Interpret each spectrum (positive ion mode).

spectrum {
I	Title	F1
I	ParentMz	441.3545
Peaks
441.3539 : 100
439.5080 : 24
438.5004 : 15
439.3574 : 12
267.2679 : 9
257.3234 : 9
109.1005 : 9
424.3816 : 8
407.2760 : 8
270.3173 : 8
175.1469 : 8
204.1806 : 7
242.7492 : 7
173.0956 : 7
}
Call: Ion formula probably C24H50NaO5+. Another ion of the same compound would help confirm this. Elutes at 492 s.

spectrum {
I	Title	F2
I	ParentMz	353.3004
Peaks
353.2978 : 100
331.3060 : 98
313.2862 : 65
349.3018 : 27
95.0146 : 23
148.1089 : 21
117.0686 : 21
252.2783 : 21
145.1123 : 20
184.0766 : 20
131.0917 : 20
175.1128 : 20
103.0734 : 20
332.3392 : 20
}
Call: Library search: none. Formula: undetermined. Elutes at 498 s.

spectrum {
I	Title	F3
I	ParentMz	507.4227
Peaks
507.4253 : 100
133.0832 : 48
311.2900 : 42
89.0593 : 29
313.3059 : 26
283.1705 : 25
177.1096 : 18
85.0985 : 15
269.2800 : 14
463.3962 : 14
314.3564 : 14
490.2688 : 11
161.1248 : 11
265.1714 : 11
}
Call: Ion formula probably C28H59O7+. Much of the strong signal is not assigned to this ion. Elutes at 488 s.

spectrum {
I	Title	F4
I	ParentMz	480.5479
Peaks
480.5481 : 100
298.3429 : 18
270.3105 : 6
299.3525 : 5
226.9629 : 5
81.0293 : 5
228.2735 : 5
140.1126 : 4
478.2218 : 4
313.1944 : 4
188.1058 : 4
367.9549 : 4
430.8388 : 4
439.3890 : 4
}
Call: Ion formula probably C33H70N+. Elutes at 583 s.

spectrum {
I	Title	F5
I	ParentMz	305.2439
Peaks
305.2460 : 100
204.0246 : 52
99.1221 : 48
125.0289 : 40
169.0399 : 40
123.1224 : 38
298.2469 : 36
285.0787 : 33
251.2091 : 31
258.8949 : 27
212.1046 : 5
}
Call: Composition C18H34NaO2+; not identified further. Another ion of the same compound would help confirm this. Much of the strong signal is not assigned to this ion. Elutes at 475 s.

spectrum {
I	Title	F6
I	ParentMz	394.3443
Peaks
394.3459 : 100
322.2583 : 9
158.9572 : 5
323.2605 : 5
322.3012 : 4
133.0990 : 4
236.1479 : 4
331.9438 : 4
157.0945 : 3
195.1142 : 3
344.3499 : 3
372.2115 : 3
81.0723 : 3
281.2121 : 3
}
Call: Ion formula probably C28H44N+. Elutes at 552 s.

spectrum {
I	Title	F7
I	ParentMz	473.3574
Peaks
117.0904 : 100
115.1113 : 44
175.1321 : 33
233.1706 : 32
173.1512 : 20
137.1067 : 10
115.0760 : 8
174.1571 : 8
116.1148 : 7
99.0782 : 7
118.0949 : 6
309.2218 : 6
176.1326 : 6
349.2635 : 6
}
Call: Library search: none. Formula: undetermined. By mass alone: 137.1067 C8H13N2+, 115.0760 C6H11O2+. Elutes at 493 s.

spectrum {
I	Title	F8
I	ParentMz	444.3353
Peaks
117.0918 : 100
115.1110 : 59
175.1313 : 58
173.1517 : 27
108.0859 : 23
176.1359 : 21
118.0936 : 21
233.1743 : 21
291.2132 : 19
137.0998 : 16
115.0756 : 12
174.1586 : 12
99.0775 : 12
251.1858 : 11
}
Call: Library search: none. Formula: undetermined. By mass alone: 174.1586 C8H20N3O+, 115.0756 C6H11O2+. Elutes at 480 s.

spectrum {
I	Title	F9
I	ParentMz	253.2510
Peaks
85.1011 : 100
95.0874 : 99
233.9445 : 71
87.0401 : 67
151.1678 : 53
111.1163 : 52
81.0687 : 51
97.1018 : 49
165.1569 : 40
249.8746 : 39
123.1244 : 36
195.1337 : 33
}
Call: Ion formula probably C17H33O+. Much of the strong signal is not assigned to this ion. Elutes at 485 s.

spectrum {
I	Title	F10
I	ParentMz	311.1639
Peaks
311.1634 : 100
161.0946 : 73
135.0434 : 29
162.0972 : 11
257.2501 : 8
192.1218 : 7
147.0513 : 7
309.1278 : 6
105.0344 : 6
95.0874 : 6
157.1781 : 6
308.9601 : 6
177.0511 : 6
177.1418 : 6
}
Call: Tentatively Avobenzone, COc1ccc(C(=O)CC(=O)c2ccc(C(C)(C)C)cc2)cc1 (C20H22O3, [M+H]+). Elutes at 442 s.
Peak formulas, by exact mass: 311.1634 = C20H23O3+ (precursor) | 161.0946 = C11H13O+ (C9H10O2 lost) | 135.0434 = C8H7O2+ (C12H16O lost)
Ranked candidates for C20H22O3 [M+H]+: Avobenzone, COc1ccc(C(=O)CC(=O)c2ccc(C(C)(C)C)cc2)cc1 57% | not listed 43%

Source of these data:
Sample origin: Homo sapiens
Acquired on: maXis
Clinical group: healthy
Extract: ethanol-water (1:1)
Method: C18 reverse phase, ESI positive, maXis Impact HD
Material: skin swab, palm
Project: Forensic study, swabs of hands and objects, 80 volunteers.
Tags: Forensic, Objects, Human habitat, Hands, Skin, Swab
